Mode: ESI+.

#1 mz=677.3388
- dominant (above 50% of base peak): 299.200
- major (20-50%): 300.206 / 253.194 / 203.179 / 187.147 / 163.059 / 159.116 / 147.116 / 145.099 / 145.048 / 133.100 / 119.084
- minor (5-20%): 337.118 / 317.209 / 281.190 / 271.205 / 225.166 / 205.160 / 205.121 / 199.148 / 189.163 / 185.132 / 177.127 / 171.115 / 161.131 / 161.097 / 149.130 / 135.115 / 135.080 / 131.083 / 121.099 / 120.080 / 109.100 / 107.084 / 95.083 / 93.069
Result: Ion C32H53O15+, likely [M+H]+ of C32H52O15; structure open. Eluted at 4.4 min.
Annotated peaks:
m/z 317.209 C20H29O3+
m/z 299.200 C20H27O2+
m/z 281.190 C20H25O+
m/z 271.205 C19H27O+
m/z 253.194 C19H25+
m/z 205.121 C13H17O2+
m/z 203.179 C15H23+
m/z 199.148 C15H19+
m/z 189.163 C14H21+
m/z 187.147 C14H19+
m/z 185.132 C14H17+
m/z 177.127 C12H17O+
m/z 163.059 C6H11O5+
m/z 161.131 C12H17+
m/z 159.116 C12H15+
m/z 147.116 C11H15+
m/z 145.048 C6H9O4+
m/z 135.115 C10H15+
m/z 135.080 C9H11O+
m/z 133.100 C10H13+
m/z 119.084 C9H11+
m/z 109.100 C8H13+
m/z 107.084 C8H11+
m/z 93.069 C7H9+

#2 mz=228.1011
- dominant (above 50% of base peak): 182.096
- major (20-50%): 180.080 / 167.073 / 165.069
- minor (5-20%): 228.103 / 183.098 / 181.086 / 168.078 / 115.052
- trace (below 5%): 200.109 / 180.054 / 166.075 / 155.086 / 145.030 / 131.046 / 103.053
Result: Best ion formula, uncertain: C14H14NO2+. This spectrum alone may not be enough to confirm it. Eluted at 4.4 min.
Annotated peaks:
m/z 228.103 C14H14NO2+ precursor
m/z 182.096 C13H12N+
m/z 180.080 C13H10N+
m/z 165.069 C13H9+
m/z 103.053 C8H7+

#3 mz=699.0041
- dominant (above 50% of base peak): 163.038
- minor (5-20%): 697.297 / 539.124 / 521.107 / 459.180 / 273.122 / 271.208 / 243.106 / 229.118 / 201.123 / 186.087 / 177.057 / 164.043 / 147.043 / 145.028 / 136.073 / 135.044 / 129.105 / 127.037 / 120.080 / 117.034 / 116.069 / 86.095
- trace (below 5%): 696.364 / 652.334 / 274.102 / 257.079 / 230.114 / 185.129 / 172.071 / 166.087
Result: Fragments with one fitting formula: 120.080 C8H10N+, 116.069 C5H10NO2+, 86.095 C5H12N+. Often a marker: 120.080 (phenylalanine immonium); isomers are possible. Eluted at 4.6 min.

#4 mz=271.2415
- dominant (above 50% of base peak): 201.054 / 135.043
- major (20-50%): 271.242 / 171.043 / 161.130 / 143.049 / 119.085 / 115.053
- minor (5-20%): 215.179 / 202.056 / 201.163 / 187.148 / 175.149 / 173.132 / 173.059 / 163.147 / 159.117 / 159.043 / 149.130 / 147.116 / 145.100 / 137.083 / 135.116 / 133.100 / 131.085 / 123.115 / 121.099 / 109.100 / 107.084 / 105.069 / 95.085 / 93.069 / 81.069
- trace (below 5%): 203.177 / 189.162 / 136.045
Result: Best ion formula, uncertain: C20H31+. May be an in-source fragment. Some main peaks are unassigned, so the spectrum may be mixed. Eluted at 5.7 min.

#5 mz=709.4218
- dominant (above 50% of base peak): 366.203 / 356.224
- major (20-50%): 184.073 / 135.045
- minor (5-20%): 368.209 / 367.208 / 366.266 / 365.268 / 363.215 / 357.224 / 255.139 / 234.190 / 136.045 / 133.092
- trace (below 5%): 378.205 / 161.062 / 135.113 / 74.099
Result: Tentatively Piperolein B, O=C(CCCCCCC=Cc1ccc2c(c1)OCO2)N1CCCCC1 (C21H29NO3, [2M+Na]+). This ion alone may not settle the call. Eluted at 7.4 min.
Annotated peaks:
m/z 378.205 C24H28NO3+
m/z 365.268 C22H37O4+
m/z 363.215 C21H31O5+
m/z 184.073 C10H11NNaO+

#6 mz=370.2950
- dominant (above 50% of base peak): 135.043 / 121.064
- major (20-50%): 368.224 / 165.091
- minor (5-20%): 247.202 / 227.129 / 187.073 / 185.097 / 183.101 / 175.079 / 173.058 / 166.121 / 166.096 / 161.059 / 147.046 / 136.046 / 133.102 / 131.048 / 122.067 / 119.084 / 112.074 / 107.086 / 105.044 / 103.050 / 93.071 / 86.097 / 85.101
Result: Best ion formula, uncertain: C21H40NO4+. Eluted at 7.7 min.
Annotated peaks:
m/z 183.101 C10H15O3+
m/z 166.121 C10H16NO+
m/z 165.091 C10H13O2+
m/z 161.059 C10H9O2+
m/z 135.043 C8H7O2+
m/z 131.048 C9H7O+
m/z 121.064 C8H9O+
m/z 119.084 C9H11+
m/z 85.101 C6H13+

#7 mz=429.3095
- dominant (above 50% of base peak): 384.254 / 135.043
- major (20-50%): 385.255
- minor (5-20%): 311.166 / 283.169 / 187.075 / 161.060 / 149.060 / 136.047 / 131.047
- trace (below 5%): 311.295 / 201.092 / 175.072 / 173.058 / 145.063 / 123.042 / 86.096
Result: Best ion formula, uncertain: C26H41N2O3+. Eluted at 8.0 min.
Annotated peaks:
m/z 283.169 C19H23O2+
m/z 187.075 C12H11O2+
m/z 173.058 C11H9O2+
m/z 161.060 C10H9O2+
m/z 135.043 C8H7O2+
m/z 131.047 C9H7O+

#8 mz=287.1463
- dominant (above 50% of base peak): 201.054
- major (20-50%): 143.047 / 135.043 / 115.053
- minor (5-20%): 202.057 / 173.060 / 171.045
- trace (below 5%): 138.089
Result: Best ion formula, uncertain: C17H20NO3+. What was isolated is the M+1 isotope of that ion. Eluted at 9.3 min.

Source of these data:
Source given for the study: food metagenome
MS platform: maXis
Study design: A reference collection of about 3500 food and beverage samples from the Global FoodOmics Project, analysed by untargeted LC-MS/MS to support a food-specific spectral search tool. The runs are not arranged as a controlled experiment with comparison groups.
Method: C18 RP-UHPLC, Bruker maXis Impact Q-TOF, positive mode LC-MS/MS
Material: food and beverage
Extract: ethanol
Title: Global Foodomics dataset 3500
Accession: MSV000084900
